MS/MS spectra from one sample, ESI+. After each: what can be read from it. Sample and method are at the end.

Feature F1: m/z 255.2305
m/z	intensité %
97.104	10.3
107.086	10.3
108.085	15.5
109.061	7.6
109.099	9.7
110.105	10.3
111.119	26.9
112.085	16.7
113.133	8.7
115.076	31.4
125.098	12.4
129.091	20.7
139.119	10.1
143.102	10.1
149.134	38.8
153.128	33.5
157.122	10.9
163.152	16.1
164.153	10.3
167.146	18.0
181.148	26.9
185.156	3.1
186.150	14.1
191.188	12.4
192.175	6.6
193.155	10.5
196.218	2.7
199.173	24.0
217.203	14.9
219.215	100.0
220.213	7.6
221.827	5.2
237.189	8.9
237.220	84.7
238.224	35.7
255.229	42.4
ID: Ion C16H31O2+, likely [M+H]+ of C16H30O2; structure open. Some main peaks are unassigned, so the spectrum may be mixed. RT = 5.8 min

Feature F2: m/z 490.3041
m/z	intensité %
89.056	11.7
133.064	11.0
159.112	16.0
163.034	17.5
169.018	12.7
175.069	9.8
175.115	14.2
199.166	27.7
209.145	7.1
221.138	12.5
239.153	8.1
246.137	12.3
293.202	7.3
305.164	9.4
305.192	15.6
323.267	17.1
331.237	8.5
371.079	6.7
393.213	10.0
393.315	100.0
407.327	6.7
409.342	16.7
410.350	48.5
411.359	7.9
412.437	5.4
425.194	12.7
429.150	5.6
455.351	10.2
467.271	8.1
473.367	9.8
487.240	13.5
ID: Ion formula C21H48NO9S+; adduct and structure open. This scan alone may not settle the call. RT = 5.6 min

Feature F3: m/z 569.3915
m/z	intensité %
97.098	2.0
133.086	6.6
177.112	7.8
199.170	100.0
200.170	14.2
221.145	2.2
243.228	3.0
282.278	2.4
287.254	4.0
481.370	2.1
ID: [M+H]+ of C28H56O11; best candidate, uncertain: CCCCCCCCCC(=O)OCCOCCOCCOCCOCCOCCOCCOCCOCCO. This scan alone may not settle the call. RT = 5.7 min.
Chance of each structure for C28H56O11 [M+H]+: CCCCCCCCCC(=O)OCCOCCOCCOCCOCCOCCOCCOCCOCCO (0.62) | something else (0.38)
Peak assignments: m/z 199.170 C12H23O2+ | m/z 177.112 C8H17O4+ | m/z 133.086 C6H13O3+

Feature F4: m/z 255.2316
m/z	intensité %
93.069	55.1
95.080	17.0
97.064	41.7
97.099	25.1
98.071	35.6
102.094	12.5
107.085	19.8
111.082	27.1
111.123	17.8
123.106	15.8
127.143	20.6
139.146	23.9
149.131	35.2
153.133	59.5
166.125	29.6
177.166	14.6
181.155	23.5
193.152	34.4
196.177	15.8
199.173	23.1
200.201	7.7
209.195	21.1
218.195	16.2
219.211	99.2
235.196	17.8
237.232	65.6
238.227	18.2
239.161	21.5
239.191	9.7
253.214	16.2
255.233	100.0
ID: Ion C16H31O2+, likely [M+H]+ of C16H30O2; structure open. Some main peaks are unassigned, so the spectrum may be mixed. RT = 5.7 min

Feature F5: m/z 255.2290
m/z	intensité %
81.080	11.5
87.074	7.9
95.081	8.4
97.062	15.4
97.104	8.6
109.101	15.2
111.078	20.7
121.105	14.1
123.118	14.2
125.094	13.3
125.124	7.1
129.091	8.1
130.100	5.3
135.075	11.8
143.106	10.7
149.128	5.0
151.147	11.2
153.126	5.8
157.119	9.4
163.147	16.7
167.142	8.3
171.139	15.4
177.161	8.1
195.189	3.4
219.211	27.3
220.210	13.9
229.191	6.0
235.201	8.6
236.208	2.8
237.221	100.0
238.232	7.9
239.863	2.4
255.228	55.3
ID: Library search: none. No confident formula. RT = 5.8 min

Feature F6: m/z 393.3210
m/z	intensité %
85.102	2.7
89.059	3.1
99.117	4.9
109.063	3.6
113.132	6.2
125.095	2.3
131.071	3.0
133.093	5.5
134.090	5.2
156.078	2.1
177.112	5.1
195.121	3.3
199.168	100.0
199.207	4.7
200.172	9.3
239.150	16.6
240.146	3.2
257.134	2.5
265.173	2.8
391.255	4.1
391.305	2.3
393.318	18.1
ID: Ion C21H45O6+, likely [M+H]+ of C21H44O6; structure open. This scan alone may not settle the call. RT = 5.6 min.
Chance of each structure for C21H44O6 [M+H]+: 2-[2-[2-[2-(2-undecoxyethoxy)ethoxy]ethoxy]ethoxy]ethanol, CCCCCCCCCCCOCCOCCOCCOCCOCCO (0.31) | CCCCCCCC(C)CCOCCOCCOCCOCCOCCO (0.07) | CCCCCCC(C)CCCOCCOCCOCCOCCOCCO (0.04) | CCCC(C)CCCCCCOCCOCCOCCOCCOCCO (0.04) | something else (0.54)
Peak assignments: m/z 393.318 precursor | m/z 239.150 C10H23O6+ | m/z 199.207 C13H27O+ | m/z 199.168 C12H23O2+ | m/z 113.132 C8H17+ | m/z 99.117 C7H15+

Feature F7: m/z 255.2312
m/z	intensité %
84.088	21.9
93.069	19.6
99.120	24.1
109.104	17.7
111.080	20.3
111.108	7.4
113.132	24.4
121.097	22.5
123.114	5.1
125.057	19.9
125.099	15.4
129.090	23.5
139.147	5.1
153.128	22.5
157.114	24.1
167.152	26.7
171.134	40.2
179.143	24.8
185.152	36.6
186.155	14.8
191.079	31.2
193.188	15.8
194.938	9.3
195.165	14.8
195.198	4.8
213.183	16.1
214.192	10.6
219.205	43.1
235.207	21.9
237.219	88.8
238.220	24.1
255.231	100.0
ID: Ion C16H31O2+, likely [M+H]+ of C16H30O2; structure open. Some main peaks are unassigned, so the spectrum may be mixed. RT = 5.8 min

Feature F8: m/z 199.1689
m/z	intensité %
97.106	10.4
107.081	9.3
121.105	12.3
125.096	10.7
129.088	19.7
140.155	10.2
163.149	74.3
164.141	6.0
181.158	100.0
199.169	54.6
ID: [M+H]+ of C12H22O2; best candidate, uncertain: 5-Dodecanolide, CCCCCCCC1CCCC(=O)O1. This scan alone may not settle the call. RT = 5.8 min.
Chance of each structure for C12H22O2 [M+H]+: 5-Dodecanolide, CCCCCCCC1CCCC(=O)O1 (0.56) | 7-Hexyloxepan-2-one, CCCCCCC1CCCCC(=O)O1 (0.08) | 8-pentyloxocan-2-one, CCCCCC1CCCCCC(=O)O1 (0.05) | gamma-Dodecalactone, CCCCCCCCC1CCC(=O)O1 (0.04) | 5,5-dibutyloxolan-2-one, CCCCC1(CCCC)CCC(=O)O1 (0.03) | something else (0.24)
Peak assignments: m/z 199.169 precursor | m/z 181.158 C12H21O+ (H2O lost) | m/z 125.096 C8H13O+ (C4H10O lost)

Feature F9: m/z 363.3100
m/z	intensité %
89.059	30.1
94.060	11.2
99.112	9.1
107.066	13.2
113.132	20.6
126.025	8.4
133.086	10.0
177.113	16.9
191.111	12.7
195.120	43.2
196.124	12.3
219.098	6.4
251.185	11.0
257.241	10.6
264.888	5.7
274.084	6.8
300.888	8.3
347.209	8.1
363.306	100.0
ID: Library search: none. No confident formula. Fragments with one fitting formula: 113.132 C8H17+, 89.059 C4H9O2+. Commonly read as 89.059 (polyethylene glycol unit), though other structures fit. RT = 5.8 min

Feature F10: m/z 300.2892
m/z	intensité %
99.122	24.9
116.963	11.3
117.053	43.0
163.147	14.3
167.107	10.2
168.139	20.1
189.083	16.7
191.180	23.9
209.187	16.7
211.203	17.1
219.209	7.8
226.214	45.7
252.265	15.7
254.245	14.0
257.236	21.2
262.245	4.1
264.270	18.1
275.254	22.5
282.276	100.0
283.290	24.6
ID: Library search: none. No confident formula. Losses from the precursor: 2 H2O to 264.270. RT = 5.6 min

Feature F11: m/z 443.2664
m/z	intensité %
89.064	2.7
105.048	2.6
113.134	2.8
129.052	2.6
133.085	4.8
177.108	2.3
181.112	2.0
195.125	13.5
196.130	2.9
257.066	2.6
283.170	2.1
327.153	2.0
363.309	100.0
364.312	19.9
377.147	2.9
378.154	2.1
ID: [M+H]+ of C20H42O8S; a weak lead is CCCCCCCCCCCCOCCOCCOCCOCCOS(=O)(=O)O or something close to it. This scan alone may not settle the call. RT = 5.8 min.
Chance of each structure for C20H42O8S [M+H]+: CCCCCCCCCCCCOCCOCCOCCOCCOS(=O)(=O)O (0.53) | something else (0.47)
Peak assignments: m/z 363.309 C20H43O5+ (SO3 lost) | m/z 133.085 C6H13O3+

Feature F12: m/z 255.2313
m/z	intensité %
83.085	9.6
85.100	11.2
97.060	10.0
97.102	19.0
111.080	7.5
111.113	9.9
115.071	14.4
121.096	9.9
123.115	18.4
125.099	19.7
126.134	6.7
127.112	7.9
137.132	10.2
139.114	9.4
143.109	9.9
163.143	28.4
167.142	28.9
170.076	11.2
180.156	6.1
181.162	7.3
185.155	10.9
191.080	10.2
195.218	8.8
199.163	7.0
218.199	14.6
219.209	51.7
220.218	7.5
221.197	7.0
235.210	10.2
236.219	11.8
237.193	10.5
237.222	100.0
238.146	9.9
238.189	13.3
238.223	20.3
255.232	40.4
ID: Ion C16H31O2+, likely [M+H]+ of C16H30O2; structure open. RT = 5.8 min.
Peak assignments: m/z 255.232 precursor | m/z 237.222 C16H29O+ (H2O lost) | m/z 219.209 C16H27+ (2 H2O lost) | m/z 167.142 C11H19O+ (C5H12O lost) | m/z 137.132 C10H17+ | m/z 127.112 C8H15O+ | m/z 111.080 C7H11O+ | m/z 97.102 C7H13+ | m/z 85.100 C6H13+ | m/z 83.085 C6H11+

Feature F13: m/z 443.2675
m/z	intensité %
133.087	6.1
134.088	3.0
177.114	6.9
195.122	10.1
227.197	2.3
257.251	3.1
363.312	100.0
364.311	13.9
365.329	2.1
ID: [M+H]+ of C20H42O8S; a weak lead is CCCCCCCCCCCCOCCOCCOCCOCCOS(=O)(=O)O or something close to it. This scan alone may not settle the call. RT = 5.8 min.
Chance of each structure for C20H42O8S [M+H]+: CCCCCCCCCCCCOCCOCCOCCOCCOS(=O)(=O)O (0.53) | something else (0.47)
Peak assignments: m/z 363.312 C20H43O5+ (SO3 lost)

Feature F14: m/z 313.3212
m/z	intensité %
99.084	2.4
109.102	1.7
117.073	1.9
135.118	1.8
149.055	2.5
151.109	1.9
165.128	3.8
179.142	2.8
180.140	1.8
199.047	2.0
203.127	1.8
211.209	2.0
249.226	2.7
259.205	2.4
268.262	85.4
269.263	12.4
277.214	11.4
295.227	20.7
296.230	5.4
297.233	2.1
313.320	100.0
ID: Ion C19H41N2O+, likely [M+H]+ of C19H40N2O; structure open. This scan alone may not settle the call. RT = 5.6 min.
Chance of each structure for C19H40N2O [M+H]+: N-[3-(dimethylamino)propyl]tetradecanamide, CCCCCCCCCCCCCC(=O)NCCCN(C)C (0.11) | something else (0.89)
Peak assignments: m/z 313.320 precursor | m/z 268.262 C17H34NO+ (C2H7N lost) | m/z 165.128 C11H17O+

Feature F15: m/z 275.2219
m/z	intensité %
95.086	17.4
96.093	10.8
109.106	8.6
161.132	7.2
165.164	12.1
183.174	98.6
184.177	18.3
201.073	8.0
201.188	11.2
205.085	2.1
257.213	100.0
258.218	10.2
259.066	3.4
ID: Ion formula C15H31O4+; adduct and structure open. RT = 5.8 min

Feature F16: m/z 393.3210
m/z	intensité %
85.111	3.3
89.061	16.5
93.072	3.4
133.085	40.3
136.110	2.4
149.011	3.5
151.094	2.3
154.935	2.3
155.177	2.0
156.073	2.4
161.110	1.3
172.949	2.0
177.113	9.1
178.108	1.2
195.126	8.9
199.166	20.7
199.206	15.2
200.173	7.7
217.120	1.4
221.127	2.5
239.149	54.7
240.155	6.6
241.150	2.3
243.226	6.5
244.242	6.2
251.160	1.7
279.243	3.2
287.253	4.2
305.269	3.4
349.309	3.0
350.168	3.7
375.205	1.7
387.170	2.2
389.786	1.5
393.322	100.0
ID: Ion C21H45O6+, likely [M+H]+ of C21H44O6; structure open. This scan alone may not settle the call. RT = 5.6 min.
Chance of each structure for C21H44O6 [M+H]+: 2-[2-[2-[2-(2-undecoxyethoxy)ethoxy]ethoxy]ethoxy]ethanol, CCCCCCCCCCCOCCOCCOCCOCCOCCO (0.31) | CCCCCCCC(C)CCOCCOCCOCCOCCOCCO (0.07) | CCCCCCC(C)CCCOCCOCCOCCOCCOCCO (0.04) | CCCC(C)CCCCCCOCCOCCOCCOCCOCCO (0.04) | something else (0.54)
Peak assignments: m/z 393.322 precursor | m/z 305.269 C17H37O4+ (C4H8O2 lost) | m/z 239.149 C10H23O6+ | m/z 199.206 C13H27O+

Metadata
Source: Homo sapiens
Acquired on: maXis
Preparation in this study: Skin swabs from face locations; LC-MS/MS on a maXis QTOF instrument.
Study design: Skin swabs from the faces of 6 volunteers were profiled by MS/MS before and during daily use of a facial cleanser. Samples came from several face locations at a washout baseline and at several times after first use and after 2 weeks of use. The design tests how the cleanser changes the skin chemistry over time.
Time: day 14, 4 hours after use
Treatment: Colgate facial cleanser
Material: facial skin swab
Project: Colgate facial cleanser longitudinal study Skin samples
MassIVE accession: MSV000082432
